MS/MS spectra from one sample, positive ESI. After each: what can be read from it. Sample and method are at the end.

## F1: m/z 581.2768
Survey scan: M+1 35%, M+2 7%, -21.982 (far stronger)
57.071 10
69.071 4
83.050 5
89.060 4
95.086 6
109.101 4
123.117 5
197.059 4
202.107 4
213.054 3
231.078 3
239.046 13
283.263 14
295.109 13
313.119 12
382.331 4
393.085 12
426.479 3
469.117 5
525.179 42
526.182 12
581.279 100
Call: Small ions: 109.101 C8H13+, 95.086 C7H11+, 89.060 C4H9O2+, 83.050 C5H7O+, 69.071 C5H9+. Observed at 727 s. Collision energy 30.

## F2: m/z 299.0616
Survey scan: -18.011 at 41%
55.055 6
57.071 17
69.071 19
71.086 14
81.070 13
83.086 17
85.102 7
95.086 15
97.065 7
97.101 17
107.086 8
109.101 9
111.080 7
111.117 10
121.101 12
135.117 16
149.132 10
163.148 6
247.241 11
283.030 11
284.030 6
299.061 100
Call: Small ions: 97.101 C7H13+, 97.065 C6H9O+, 95.086 C7H11+, 85.102 C6H13+, 83.086 C6H11+, 81.070 C6H9+, 71.086 C5H11+, 69.071 C5H9+. Observed at 728 s. Collision energy 30.

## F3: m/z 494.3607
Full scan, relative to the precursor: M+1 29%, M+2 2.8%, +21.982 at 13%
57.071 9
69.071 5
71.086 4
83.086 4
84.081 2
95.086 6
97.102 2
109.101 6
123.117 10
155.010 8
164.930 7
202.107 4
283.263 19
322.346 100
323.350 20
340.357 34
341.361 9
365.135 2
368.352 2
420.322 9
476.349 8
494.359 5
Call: Ion formula C25H53NO6P+; adduct and structure open. Observed at 728 s. Collision energy 30.

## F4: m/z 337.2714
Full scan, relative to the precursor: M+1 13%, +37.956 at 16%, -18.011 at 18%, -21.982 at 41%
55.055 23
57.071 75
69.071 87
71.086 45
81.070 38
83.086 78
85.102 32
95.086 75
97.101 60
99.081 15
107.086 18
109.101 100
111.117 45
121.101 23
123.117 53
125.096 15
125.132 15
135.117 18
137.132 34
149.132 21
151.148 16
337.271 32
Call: Small ions: 137.132 C10H17+, 135.117 C10H15+, 125.132 C9H17+, 125.096 C8H13O+, 121.101 C9H13+, 111.117 C8H15+, 109.101 C8H13+, 107.086 C8H11+, 99.081 C6H11O+, 97.101 C7H13+, 95.086 C7H11+, 85.102 C6H13+, 83.086 C6H11+, 81.070 C6H9+, 71.086 C5H11+, 69.071 C5H9+. Ranked ion formulas (unconfirmed): C19H38NaO3+ (score 0.26, explains 89%). Observed at 728 s. Collision energy 30.

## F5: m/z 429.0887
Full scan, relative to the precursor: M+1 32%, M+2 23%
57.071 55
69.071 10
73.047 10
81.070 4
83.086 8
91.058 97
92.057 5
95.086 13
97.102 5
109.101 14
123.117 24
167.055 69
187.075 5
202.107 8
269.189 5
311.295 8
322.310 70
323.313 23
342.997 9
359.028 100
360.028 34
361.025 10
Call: Likely metal adduct ion. Confidence 0.97. Observed at 729 s. Collision energy 30.

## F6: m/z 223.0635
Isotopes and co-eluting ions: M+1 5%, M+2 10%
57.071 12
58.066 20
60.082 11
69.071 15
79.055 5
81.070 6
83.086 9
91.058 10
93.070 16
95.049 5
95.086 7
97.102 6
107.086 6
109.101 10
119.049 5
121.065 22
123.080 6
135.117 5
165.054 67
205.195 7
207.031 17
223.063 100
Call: Small ions: 121.065 C8H9O+, 107.086 C8H11+, 97.102 C7H13+, 95.086 C7H11+, 95.049 C6H7O+, 93.070 C7H9+, 83.086 C6H11+, 81.070 C6H9+, 79.055 C6H7+, 69.071 C5H9+. Observed at 730 s. Collision energy 30.

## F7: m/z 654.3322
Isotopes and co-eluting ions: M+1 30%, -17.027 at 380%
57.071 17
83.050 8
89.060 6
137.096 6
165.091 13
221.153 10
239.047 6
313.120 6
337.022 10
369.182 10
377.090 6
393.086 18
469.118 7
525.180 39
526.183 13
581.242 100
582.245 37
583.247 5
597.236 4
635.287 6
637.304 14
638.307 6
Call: Ion formula probably C33H54NO8P2+. The call may need more than this one scan. Confidence 0.58. Observed at 732 s. Collision energy 30.
Ranked candidates for C33H50O8P2 [M+NH4]+: CC(C)(C)c1ccc(OP2(=O)OCC3(CO2)COP(=O)(Oc2ccc(C(C)(C)C)cc2C(C)(C)C)OC3)c(C(C)(C)C)c1, p=0.30; not listed, p=0.70
Peak assignments: 581.242 = C29H43O8P2+ (loss of C4H11N); 525.180 = C25H35O8P2+ (loss of C8H19N); 469.118 = C21H27O8P2+ (loss of C12H27N); 393.086 = C15H23O8P2+; 369.182 = C19H30O5P+; 313.120 = C15H22O5P+; 239.047 = C11H12O4P+; 221.153 = C14H21O2+; 165.091 = C10H13O2+; 137.096 = C9H13O+; 83.050 = C5H7O+; 57.071 = C4H9+

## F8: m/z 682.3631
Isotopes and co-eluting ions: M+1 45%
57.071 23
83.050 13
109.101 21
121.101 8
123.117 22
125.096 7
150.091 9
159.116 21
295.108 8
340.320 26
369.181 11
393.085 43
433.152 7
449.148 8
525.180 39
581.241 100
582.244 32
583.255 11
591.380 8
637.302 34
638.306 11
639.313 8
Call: Small ions: 125.096 C8H13O+, 121.101 C9H13+, 109.101 C8H13+, 83.050 C5H7O+. Observed at 732 s. Collision energy 30.

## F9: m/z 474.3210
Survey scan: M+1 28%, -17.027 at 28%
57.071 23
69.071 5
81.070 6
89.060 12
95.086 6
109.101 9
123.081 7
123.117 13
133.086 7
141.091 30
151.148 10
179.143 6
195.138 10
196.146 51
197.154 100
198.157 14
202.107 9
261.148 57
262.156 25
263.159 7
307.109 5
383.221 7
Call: Ion formula probably C28H44NO5+. Confidence 0.63. Observed at 733 s. Collision energy 30.
Peak assignments: 261.148 = C16H21O3+; 202.107 = C9H16NO4+; 197.154 = C12H21O2+; 195.138 = C12H19O2+; 179.143 = C12H19O+; 151.148 = C11H19+; 141.091 = C8H13O2+; 123.081 = C8H11O+; 109.101 = C8H13+; 95.086 = C7H11+; 81.070 = C6H9+; 69.071 = C5H9+; 57.071 = C4H9+

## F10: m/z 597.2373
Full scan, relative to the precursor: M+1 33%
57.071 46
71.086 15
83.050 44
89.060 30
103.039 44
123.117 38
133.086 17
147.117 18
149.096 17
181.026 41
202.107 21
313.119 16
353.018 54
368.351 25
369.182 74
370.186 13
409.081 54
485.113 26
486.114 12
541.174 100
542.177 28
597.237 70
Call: Small ions: 147.117 C11H15+, 133.086 C6H13O3+, 103.039 C4H7O3+, 89.060 C4H9O2+, 83.050 C5H7O+, 71.086 C5H11+. Observed at 733 s. Collision energy 30.

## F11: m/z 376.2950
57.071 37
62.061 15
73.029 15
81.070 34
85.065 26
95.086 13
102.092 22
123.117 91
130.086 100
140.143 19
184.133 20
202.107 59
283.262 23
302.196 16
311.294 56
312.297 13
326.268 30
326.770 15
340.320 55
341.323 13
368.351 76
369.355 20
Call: Neutral losses: HCl to 340.320. Small ions: 140.143 C9H18N+, 130.086 C6H12NO2+, 102.092 C5H12NO+, 95.086 C7H11+, 85.065 C5H9O+, 81.070 C6H9+, 73.029 C3H5O2+. The spectrum may be mixed. Observed at 734 s. Collision energy 30.

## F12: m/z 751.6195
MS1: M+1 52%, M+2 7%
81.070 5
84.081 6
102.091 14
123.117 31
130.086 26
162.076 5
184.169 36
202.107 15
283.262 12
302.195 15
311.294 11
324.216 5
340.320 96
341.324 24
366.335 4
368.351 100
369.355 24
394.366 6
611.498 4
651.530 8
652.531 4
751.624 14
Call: Small ions: 130.086 C6H12NO2+, 102.091 C5H12NO+, 84.081 C5H10N+. Observed at 734 s. Collision energy 30.

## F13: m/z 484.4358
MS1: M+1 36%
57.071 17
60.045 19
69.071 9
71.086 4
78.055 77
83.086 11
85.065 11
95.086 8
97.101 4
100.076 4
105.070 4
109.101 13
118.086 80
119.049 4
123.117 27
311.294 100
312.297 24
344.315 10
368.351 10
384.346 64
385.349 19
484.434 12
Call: Ion formula C29H58NO4+; adduct and structure open. Confidence 0.95. Observed at 735 s. Collision energy 30.
Peak assignments: 484.434 = precursor; 119.049 = C8H7O+; 118.086 = C5H12NO2+; 109.101 = C8H13+; 105.070 = C8H9+; 95.086 = C7H11+; 85.065 = C5H9O+; 83.086 = C6H11+; 78.055 = C2H8NO2+; 71.086 = C5H11+; 69.071 = C5H9+; 60.045 = C2H6NO+; 57.071 = C4H9+

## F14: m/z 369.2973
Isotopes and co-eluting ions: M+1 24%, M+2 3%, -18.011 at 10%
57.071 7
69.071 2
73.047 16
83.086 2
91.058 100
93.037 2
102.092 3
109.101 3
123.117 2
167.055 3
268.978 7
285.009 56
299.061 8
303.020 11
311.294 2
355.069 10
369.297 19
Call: Likely siloxane background ion. Confidence 0.95. Observed at 737 s. Collision energy 30.

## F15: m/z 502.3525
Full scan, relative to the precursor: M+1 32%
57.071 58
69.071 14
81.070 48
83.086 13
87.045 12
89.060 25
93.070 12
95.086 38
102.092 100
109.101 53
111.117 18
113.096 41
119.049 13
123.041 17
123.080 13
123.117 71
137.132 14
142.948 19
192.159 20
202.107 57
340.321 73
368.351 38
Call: Ion formula probably C30H48NO5+. Confidence 0.83. Observed at 737 s. Collision energy 30.
Peak assignments: 340.321 = C21H42NO2+ (loss of C9H6O3); 202.107 = C9H16NO4+; 137.132 = C10H17+; 123.080 = C8H11O+; 119.049 = C8H7O+; 113.096 = C7H13O+; 111.117 = C8H15+; 109.101 = C8H13+; 102.092 = C5H12NO+; 95.086 = C7H11+; 93.070 = C7H9+; 87.045 = C4H7O2+; 83.086 = C6H11+; 81.070 = C6H9+; 69.071 = C5H9+; 57.071 = C4H9+

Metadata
Source: Cricetulus griseus
Acquired on: Thermo Q Exactive Orbitrap
Extract: acidified chloroform/methanol (1:2)
Material: Golgi membrane from CHO cells
Sample metadata: Golgi membrane sample; chromatography: Reversed phase; ACQUITY BEH C8 column (2.1 × 100 mm, 1.7 µm)
Dataset: Analysis of short chain phosphatidylcholine (PC) on the Golgi membrane
Accession: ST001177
